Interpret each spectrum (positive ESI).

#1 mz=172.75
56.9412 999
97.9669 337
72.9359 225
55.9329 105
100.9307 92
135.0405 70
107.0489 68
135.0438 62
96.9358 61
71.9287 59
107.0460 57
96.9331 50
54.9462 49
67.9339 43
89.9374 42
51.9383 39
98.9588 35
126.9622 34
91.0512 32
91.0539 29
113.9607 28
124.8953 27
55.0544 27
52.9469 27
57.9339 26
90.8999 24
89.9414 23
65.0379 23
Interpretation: Likely inorganic or metal-containing ion. (p = 0.80). RT = 74 s

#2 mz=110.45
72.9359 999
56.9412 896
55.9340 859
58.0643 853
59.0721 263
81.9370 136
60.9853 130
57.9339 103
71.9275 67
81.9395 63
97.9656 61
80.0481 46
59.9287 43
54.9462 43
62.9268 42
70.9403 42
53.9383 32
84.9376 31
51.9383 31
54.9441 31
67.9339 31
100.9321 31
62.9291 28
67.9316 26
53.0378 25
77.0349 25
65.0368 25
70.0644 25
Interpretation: Likely inorganic or metal-containing ion. This scan alone may not settle the call. (p = 0.78). RT = 75 s

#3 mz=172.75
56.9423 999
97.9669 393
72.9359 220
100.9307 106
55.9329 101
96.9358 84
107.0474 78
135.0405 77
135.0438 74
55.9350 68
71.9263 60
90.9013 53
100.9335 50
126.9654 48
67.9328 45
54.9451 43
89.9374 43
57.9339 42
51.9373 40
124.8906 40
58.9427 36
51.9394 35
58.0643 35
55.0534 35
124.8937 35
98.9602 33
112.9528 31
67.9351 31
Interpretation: Likely inorganic or metal-containing ion. (p = 0.80). RT = 75 s

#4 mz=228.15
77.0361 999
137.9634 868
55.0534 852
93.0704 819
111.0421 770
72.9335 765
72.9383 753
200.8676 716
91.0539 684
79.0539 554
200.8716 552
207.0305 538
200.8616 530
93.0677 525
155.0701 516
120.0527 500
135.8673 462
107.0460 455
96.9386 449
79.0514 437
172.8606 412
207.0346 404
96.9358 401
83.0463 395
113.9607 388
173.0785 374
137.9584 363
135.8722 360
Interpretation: Likely inorganic or metal-containing ion. This scan alone may not settle the call. (p = 0.78). RT = 75 s

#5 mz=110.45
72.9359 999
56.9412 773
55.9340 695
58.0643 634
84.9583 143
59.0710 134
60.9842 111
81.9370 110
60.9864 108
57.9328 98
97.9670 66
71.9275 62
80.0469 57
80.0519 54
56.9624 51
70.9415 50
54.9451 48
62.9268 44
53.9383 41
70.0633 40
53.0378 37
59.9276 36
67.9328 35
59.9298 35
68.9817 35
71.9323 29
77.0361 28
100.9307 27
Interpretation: Likely inorganic or metal-containing ion. This scan alone may not settle the call. (p = 0.78). RT = 76 s

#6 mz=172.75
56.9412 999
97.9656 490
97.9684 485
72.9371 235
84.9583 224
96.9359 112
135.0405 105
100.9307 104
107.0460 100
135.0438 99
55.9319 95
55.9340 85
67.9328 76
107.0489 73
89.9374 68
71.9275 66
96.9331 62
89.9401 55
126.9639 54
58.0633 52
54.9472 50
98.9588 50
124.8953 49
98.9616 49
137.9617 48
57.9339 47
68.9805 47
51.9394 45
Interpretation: Likely inorganic or metal-containing ion. (p = 0.80). RT = 76 s

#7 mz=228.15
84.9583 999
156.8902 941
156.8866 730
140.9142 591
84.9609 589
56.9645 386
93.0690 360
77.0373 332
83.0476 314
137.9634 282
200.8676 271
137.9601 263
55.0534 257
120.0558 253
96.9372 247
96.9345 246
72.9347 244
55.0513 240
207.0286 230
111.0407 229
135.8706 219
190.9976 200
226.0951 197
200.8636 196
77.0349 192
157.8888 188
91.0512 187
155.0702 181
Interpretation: Likely inorganic or metal-containing ion. This scan alone may not settle the call. (p = 0.78). RT = 76 s

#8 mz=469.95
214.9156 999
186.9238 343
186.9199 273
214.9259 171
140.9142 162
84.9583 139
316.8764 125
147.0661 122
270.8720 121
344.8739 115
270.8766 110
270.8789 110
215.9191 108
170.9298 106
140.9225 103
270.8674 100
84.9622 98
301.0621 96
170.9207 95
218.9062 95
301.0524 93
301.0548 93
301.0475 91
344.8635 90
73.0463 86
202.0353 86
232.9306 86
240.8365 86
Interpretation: Likely inorganic or metal-containing ion. (p = 0.65). RT = 76 s

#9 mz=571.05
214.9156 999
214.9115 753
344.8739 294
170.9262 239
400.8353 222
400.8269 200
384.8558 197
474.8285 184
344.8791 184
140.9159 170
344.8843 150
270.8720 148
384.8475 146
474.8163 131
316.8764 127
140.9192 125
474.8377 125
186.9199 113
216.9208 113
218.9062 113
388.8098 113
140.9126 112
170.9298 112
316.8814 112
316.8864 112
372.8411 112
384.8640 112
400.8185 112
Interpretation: Likely inorganic or metal-containing ion. (p = 0.65). RT = 76 s

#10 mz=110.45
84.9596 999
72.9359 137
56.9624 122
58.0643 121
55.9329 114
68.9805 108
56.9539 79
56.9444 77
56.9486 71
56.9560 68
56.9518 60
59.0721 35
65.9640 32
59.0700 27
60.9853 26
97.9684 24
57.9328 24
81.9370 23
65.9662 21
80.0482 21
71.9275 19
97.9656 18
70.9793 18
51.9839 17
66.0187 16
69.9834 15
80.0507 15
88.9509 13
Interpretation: Likely inorganic or metal-containing ion. (p = 0.80). RT = 76 s

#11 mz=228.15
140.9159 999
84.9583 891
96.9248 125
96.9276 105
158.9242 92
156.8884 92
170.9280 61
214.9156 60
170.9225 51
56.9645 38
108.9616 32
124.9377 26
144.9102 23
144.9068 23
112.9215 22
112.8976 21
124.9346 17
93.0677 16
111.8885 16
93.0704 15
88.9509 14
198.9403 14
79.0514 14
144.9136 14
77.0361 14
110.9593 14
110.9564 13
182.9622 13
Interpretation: Likely inorganic or metal-containing ion. (p = 0.80). RT = 77 s

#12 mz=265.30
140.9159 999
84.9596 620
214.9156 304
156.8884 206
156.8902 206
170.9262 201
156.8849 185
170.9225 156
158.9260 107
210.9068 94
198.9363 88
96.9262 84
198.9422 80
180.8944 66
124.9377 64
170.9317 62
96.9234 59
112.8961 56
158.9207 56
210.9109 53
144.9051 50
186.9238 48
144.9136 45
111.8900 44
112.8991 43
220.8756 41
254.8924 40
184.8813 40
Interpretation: Likely inorganic or metal-containing ion. (p = 0.80). RT = 77 s

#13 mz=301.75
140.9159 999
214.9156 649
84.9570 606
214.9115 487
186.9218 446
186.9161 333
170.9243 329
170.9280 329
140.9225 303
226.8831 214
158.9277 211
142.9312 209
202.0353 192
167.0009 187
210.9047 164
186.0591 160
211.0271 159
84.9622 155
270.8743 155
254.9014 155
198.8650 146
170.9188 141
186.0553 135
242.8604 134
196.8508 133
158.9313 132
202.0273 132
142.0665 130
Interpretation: Likely inorganic or metal-containing ion. (p = 0.80). RT = 77 s

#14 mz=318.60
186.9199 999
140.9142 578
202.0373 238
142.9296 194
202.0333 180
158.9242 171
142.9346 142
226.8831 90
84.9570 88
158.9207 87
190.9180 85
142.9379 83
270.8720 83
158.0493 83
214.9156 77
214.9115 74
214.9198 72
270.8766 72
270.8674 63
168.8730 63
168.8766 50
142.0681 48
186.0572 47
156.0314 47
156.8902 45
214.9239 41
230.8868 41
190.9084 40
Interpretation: Likely inorganic or metal-containing ion. (p = 0.80). RT = 77 s

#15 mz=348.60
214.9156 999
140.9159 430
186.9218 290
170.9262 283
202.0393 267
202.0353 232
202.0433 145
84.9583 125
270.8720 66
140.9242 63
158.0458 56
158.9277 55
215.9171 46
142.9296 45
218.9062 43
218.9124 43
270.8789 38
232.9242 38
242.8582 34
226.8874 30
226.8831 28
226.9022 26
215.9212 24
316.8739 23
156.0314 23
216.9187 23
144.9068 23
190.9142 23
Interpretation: Likely inorganic or metal-containing ion. (p = 0.80). RT = 77 s

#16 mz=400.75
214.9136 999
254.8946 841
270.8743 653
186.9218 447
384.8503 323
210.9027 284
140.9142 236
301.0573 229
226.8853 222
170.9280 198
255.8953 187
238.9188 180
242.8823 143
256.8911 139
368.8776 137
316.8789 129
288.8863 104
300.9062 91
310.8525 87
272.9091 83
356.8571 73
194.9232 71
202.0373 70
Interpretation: Likely inorganic or metal-containing ion. (p = 0.80). RT = 77 s

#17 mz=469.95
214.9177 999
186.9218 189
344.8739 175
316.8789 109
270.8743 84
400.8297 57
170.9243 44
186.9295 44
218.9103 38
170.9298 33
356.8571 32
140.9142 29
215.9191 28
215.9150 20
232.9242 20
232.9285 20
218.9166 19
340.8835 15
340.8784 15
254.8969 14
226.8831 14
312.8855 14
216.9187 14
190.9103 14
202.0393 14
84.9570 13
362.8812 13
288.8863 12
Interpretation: Likely inorganic or metal-containing ion. (p = 0.80). RT = 77 s

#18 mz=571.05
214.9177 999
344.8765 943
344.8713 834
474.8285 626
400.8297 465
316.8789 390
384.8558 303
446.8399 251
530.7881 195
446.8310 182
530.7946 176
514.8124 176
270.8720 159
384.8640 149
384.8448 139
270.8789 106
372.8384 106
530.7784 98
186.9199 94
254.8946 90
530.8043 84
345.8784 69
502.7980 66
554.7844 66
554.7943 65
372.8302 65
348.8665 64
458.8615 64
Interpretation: Likely inorganic or metal-containing ion. (p = 0.80). RT = 77 s

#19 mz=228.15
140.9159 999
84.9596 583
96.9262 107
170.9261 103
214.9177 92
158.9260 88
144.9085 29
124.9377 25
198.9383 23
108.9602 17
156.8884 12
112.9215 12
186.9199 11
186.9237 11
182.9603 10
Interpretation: Likely inorganic or metal-containing ion. (p = 0.80). RT = 77 s

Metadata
Species named by the depositors: Water
Run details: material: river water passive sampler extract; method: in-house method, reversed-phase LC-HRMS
